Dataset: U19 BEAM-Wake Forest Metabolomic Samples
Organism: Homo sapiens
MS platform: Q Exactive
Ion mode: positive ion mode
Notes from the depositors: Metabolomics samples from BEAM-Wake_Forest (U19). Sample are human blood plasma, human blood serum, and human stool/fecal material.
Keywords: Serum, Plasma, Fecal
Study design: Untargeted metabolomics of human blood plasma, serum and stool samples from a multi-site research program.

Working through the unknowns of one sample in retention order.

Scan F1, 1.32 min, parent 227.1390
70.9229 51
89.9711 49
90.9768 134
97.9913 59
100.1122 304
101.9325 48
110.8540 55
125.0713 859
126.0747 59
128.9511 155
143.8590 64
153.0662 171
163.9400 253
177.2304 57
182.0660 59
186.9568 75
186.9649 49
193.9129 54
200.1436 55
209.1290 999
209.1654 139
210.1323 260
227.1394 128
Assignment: Ion formula probably C11H19N2O3+. Another ion of the same compound would help confirm this.
Peaks:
  100.1122 C6H14N+ (C5H5NO3 lost)
  125.0713 C6H9N2O+ (C5H10O2 lost)
  153.0662 C7H9N2O2+ (C4H10O lost)
  209.1290 C11H17N2O2+ (H2O lost)
  227.1394 precursor

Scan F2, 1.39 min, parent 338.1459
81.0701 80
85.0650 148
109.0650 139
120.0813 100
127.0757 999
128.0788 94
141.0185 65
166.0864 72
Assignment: C13H24NO9+; most likely C13H20O9 as [M+NH4]+. No structure assigned.
Peaks:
  81.0701 C6H9+
  85.0650 C5H9O+
  109.0650 C7H9O+
  127.0757 C7H11O2+
  141.0185 C6H5O4+ (C7H19NO5 lost)
  166.0864 C9H12NO2+ (C4H12O7 lost)

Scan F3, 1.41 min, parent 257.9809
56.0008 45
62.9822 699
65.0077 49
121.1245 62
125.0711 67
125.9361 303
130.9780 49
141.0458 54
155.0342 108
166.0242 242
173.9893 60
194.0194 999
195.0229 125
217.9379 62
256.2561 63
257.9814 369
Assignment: Not annotated.

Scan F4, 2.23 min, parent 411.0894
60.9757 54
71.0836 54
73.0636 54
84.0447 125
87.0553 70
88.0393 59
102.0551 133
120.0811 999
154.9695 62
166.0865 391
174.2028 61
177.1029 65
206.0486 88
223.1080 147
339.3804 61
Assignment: Tentative formulas, best first: C14H23N2O8S2+, score 0.37. Fragments with one fitting formula: 166.0865 C9H12NO2+, 120.0811 C8H10N+, 102.0551 C4H8NO2+, 88.0393 C3H6NO2+, 87.0553 C3H7N2O+, 84.0447 C4H6NO+.

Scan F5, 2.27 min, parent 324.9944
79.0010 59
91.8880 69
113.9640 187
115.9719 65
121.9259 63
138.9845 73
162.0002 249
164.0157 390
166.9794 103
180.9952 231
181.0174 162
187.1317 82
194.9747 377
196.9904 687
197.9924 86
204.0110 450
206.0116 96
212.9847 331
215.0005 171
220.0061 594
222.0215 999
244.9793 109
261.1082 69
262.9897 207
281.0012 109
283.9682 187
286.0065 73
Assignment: Reads as iron adduct ion (FeC11H13N2O4S+).

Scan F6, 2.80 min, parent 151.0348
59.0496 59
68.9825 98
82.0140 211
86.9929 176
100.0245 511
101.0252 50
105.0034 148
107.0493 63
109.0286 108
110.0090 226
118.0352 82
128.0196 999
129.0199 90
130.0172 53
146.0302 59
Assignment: Reads as magnesium adduct ion (MgC5H7N2O2+).

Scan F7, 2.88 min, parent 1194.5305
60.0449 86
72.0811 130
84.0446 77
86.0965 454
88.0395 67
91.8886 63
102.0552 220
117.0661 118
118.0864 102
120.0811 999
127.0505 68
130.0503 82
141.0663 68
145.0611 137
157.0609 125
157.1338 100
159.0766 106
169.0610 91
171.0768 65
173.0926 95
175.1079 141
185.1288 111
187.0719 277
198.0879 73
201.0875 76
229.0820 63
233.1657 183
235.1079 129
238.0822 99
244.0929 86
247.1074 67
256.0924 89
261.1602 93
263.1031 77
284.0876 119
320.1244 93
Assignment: Fragments with one fitting formula: 173.0926 C7H13N2O3+, 171.0768 C7H11N2O3+, 169.0610 C7H9N2O3+, 159.0766 C6H11N2O3+, 157.1338 C8H17N2O+, 157.0609 C6H9N2O3+, 145.0611 C5H9N2O3+, 141.0663 C6H9N2O2+, 130.0503 C5H8NO3+, 127.0505 C5H7N2O2+, 120.0811 C8H10N+, 118.0864 C5H12NO2+, 117.0661 C4H9N2O2+, 102.0552 C4H8NO2+, 88.0395 C3H6NO2+, 86.0965 C5H12N+, 84.0446 C4H6NO+, 72.0811 C4H10N+, 60.0449 C2H6NO+.

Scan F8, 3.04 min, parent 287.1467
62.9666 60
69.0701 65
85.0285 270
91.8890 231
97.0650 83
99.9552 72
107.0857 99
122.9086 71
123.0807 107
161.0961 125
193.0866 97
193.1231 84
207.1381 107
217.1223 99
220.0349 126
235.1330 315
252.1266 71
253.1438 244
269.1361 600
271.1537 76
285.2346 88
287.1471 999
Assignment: Ion formula probably C12H24NaO6+. The call may need more than this one scan.

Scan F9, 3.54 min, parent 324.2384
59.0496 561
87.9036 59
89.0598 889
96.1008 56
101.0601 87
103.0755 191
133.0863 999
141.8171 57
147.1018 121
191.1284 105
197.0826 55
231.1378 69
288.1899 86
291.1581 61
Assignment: C15H34NO6+; most likely C15H30O6 as [M+NH4]+. No structure assigned.
Peaks:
  59.0496 C3H7O+
  89.0598 C4H9O2+
  101.0601 C5H9O2+
  103.0755 C5H11O2+
  133.0863 C6H13O3+ (C9H21NO3 lost)
  147.1018 C7H15O3+ (C8H19NO3 lost)
  191.1284 C9H19O4+ (C6H15NO2 lost)

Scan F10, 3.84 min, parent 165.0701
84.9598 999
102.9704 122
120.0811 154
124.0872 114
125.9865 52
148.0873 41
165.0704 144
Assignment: Not annotated.

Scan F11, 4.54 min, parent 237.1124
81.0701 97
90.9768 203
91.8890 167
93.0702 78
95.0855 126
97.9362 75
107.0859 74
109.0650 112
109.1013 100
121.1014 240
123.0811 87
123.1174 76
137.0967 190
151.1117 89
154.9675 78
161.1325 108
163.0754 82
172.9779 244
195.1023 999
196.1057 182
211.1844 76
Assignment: Ion formula probably C13H17O4+.
Peaks:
  81.0701 C6H9+ (C7H8O4 lost)
  93.0702 C7H9+ (C6H8O4 lost)
  95.0855 C7H11+ (C6H6O4 lost)
  107.0859 C8H11+ (C5H6O4 lost)
  109.0650 C7H9O+ (C6H8O3 lost)
  109.1013 C8H13+ (C5H4O4 lost)
  121.1014 C9H13+ (C4H4O4 lost)
  123.0811 C8H11O+ (C5H6O3 lost)
  123.1174 C9H15+ (C4H2O4 lost)
  137.0967 C9H13O+ (C4H4O3 lost)
  151.1117 C10H15O+ (C3H2O3 lost)
  163.0754 C10H11O2+ (C3H6O2 lost)
  195.1023 C11H15O3+ (C2H2O lost)

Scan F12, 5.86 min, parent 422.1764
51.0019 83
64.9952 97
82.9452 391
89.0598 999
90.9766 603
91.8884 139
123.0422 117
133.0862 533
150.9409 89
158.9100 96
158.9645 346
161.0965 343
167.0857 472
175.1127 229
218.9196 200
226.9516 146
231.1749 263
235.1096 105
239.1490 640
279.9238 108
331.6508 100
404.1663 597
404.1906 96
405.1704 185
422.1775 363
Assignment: Losses from the precursor: H2O to 404.1663. Fragments with one fitting formula: 133.0862 C6H13O3+, 89.0598 C4H9O2+.

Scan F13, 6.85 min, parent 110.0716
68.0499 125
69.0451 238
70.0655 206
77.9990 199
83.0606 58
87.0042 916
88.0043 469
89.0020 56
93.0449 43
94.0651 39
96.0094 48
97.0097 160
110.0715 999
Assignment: Composition C5H8N3+; not identified further. This scan alone may not settle the call.

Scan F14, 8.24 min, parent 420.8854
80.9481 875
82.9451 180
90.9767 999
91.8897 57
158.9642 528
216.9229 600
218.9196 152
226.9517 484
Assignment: Likely inorganic or metal-containing ion.

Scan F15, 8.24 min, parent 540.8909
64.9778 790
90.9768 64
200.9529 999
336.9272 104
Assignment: Likely inorganic or metal-containing ion.

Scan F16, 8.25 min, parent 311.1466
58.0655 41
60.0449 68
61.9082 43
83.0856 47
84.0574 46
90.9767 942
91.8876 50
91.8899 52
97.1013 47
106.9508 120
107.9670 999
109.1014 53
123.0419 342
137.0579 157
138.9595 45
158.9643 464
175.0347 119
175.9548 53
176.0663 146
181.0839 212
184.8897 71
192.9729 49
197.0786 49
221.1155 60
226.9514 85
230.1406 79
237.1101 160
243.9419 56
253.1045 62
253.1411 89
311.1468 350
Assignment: Ion formula probably C14H24NaO6+. The call may need more than this one scan. Some main peaks are unassigned, so the spectrum may be mixed.
